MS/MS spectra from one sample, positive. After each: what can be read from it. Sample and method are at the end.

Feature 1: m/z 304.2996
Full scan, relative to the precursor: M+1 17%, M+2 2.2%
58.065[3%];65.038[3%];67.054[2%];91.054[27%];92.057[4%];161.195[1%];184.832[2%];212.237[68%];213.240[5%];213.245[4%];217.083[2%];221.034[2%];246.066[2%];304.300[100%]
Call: Tentatively Benzododecinium, CCCCCCCCCCCC[N+](C)(C)Cc1ccccc1 or a related isomer (C21H38N, [M]+). Class: Benzene and substituted derivatives. Retention 1289 s. Energy setting: 15.
Peaks:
- 65.038 C5H5+
- 91.054 C7H7+
- 212.237 C14H30N+ (loss of C7H8)
- 304.300 precursor
Structure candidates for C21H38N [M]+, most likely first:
- Benzododecinium, CCCCCCCCCCCC[N+](C)(C)Cc1ccccc1 0.63
- none of these 0.37

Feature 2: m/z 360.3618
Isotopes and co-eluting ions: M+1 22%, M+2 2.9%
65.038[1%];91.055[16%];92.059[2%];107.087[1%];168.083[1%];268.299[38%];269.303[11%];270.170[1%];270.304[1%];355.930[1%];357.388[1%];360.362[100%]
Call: [M]+ of C25H46N; probably Cetalkonium, CCCCCCCCCCCCCCCC[N+](C)(C)Cc1ccccc1 or a near isomer. Class: Benzene and substituted derivatives. Retention 1282 s. Energy setting: 15.
Peaks:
- 91.055 C7H7+
- 268.299 C18H38N+ (loss of C7H8)
- 360.362 precursor
Structure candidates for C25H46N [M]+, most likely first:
- Cetalkonium, CCCCCCCCCCCCCCCC[N+](C)(C)Cc1ccccc1 0.80
- none of these 0.20

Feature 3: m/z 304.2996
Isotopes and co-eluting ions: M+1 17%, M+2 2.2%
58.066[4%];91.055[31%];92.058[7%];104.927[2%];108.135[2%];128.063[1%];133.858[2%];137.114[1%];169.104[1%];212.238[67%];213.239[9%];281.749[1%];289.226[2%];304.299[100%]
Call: [M]+ of C21H38N; probably Benzododecinium, CCCCCCCCCCCC[N+](C)(C)Cc1ccccc1 or a near isomer. Class: Benzene and substituted derivatives. A better scan would help confirm this. Retention 1288 s. Energy setting: 15.
Peaks:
- 58.066 C3H8N+
- 91.055 C7H7+
- 212.238 C14H30N+ (loss of C7H8)
- 304.299 precursor
Structure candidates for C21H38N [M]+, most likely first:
- Benzododecinium, CCCCCCCCCCCC[N+](C)(C)Cc1ccccc1 0.88
- none of these 0.12

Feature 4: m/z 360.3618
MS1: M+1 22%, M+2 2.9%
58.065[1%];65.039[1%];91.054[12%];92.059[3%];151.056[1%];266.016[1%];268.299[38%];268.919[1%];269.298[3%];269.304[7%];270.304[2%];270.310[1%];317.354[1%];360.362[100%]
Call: [M]+ of C25H46N; probably Cetalkonium, CCCCCCCCCCCCCCCC[N+](C)(C)Cc1ccccc1 or a near isomer. Class: Benzene and substituted derivatives. Retention 1281 s. Energy setting: 15.
Peaks:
- 91.054 C7H7+
- 268.299 C18H38N+ (loss of C7H8)
- 360.362 precursor
Structure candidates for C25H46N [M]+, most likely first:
- Cetalkonium, CCCCCCCCCCCCCCCC[N+](C)(C)Cc1ccccc1 0.78
- none of these 0.22

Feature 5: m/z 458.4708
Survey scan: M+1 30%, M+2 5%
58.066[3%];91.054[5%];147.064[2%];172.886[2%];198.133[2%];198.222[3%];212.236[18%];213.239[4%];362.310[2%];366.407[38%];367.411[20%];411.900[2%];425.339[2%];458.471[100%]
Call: Best ion formula, uncertain: C32H60N+. A better scan would help confirm this. Retention 1282 s. Energy setting: 15.
Peaks:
- 58.066 C3H8N+
- 91.054 C7H7+
- 198.222 C13H28N+
- 212.236 C14H30N+
- 366.407 C25H52N+ (loss of C7H8)
- 458.471 precursor
Structure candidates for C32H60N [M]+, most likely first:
- benzyl-didodecyl-methylazanium, CCCCCCCCCCCC[N+](C)(CCCCCCCCCCCC)Cc1ccccc1 0.28
- benzyl-dimethyl-tricosylazanium, CCCCCCCCCCCCCCCCCCCCCCC[N+](C)(C)Cc1ccccc1 0.15
- benzyl-propyl-di(undecyl)azanium, CCCCCCCCCCC[N+](CCC)(CCCCCCCCCCC)Cc1ccccc1 0.03
- none of these 0.54

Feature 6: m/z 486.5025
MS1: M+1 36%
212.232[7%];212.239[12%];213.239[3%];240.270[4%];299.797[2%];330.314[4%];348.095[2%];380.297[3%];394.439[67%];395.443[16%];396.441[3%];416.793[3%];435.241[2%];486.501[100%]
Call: Best ion formula, uncertain: C34H64N+. Class: Benzene and substituted derivatives. Retention 1288 s. Energy setting: 15.
Peaks:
- 240.270 C16H34N+
- 330.314 C23H40N+ (loss of C11H24)
- 394.439 C27H56N+ (loss of C7H8)
- 486.501 precursor

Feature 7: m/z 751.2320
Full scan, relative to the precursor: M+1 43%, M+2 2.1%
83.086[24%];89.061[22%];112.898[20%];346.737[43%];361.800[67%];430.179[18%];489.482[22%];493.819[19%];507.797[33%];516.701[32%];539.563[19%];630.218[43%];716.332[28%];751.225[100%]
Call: Fragments with one fitting formula: 89.061 C4H9O2+, 83.086 C6H11+. Often a marker: 89.061 (polyethylene glycol unit); isomers are possible. Retention 1285 s. Energy setting: 15.

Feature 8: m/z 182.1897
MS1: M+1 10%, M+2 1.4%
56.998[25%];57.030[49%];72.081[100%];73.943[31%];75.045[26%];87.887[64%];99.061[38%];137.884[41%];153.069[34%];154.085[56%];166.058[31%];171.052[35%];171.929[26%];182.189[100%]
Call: Best ion formula, uncertain: C12H24N+. Much of the strong signal is not assigned to this ion. Retention 1286 s. Energy setting: 15.

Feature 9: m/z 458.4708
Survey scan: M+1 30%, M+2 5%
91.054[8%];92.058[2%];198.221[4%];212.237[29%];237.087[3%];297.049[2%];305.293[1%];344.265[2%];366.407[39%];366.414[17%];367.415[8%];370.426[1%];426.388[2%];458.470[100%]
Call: Best ion formula, uncertain: C32H60N+. A better scan would help confirm this. Retention 1281 s. Energy setting: 15.
Peaks:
- 91.054 C7H7+
- 198.221 C13H28N+
- 212.237 C14H30N+
- 366.407 C25H52N+ (loss of C7H8)
- 458.470 precursor
Structure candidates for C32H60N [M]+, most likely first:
- benzyl-didodecyl-methylazanium, CCCCCCCCCCCC[N+](C)(CCCCCCCCCCCC)Cc1ccccc1 0.28
- benzyl-dimethyl-tricosylazanium, CCCCCCCCCCCCCCCCCCCCCCC[N+](C)(C)Cc1ccccc1 0.15
- benzyl-propyl-di(undecyl)azanium, CCCCCCCCCCC[N+](CCC)(CCCCCCCCCCC)Cc1ccccc1 0.03
- none of these 0.54

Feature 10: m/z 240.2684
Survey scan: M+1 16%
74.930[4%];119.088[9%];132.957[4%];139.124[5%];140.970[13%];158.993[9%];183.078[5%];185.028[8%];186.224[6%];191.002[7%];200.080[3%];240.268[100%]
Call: Best ion formula, uncertain: C16H34N+. May be an in-source fragment. Retention 1280 s. Energy setting: 15.

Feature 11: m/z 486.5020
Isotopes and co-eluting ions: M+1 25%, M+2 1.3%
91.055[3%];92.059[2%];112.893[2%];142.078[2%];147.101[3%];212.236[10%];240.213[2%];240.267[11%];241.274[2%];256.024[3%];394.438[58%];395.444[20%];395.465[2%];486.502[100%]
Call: Likely formula C34H64N ([M]+, ion C34H64N+). Class: Benzene and substituted derivatives. Retention 1280 s. Energy setting: 15.
Peaks:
- 91.055 C7H7+
- 212.236 C14H30N+
- 240.267 C16H34N+
- 394.438 C27H56N+ (loss of C7H8)
- 486.502 precursor
Structure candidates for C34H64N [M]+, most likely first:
- benzyl-methyl-di(tridecyl)azanium, CCCCCCCCCCCCC[N+](C)(CCCCCCCCCCCCC)Cc1ccccc1 0.20
- CCCCCCCCCCCCCC[N+](C)(CCCCCCCCCCCC)Cc1ccccc1 (in silico) 0.15
- none of these 0.65

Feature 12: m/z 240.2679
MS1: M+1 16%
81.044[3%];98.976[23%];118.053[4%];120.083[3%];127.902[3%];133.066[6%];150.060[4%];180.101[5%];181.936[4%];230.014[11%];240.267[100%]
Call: Ion formula C16H34N+; adduct and structure open. May be an in-source fragment. Retention 1289 s. Energy setting: 15.

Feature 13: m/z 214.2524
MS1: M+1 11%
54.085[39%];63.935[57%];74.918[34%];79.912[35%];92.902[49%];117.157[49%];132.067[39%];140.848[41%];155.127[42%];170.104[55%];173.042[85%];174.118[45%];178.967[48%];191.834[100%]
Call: Best ion formula, uncertain: C14H32N+. Much of the strong signal is not assigned to this ion. Retention 1287 s. Energy setting: 15.

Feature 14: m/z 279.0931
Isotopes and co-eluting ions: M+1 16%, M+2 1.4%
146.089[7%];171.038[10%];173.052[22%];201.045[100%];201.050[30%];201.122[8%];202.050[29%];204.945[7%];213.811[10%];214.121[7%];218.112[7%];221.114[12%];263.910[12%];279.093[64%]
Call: Tentatively Triphenylphosphine oxide, O=P(c1ccccc1)(c1ccccc1)c1ccccc1 (C18H15OP, [M+H]+). Class: Benzene and substituted derivatives. Retention 1288 s. Energy setting: 15.
Peaks:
- 201.045 C12H10OP+ (loss of C6H6)
- 279.093 precursor
Structure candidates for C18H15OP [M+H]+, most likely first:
- Triphenylphosphine oxide, O=P(c1ccccc1)(c1ccccc1)c1ccccc1 0.62
- none of these 0.38

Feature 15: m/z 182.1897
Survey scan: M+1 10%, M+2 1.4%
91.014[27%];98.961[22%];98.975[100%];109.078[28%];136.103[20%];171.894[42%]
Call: Best ion formula, uncertain: C12H24N+. Much of the strong signal is not assigned to this ion. Retention 1287 s. Energy setting: 15.

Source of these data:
Acquired on: Waters SYNAPT G2-S
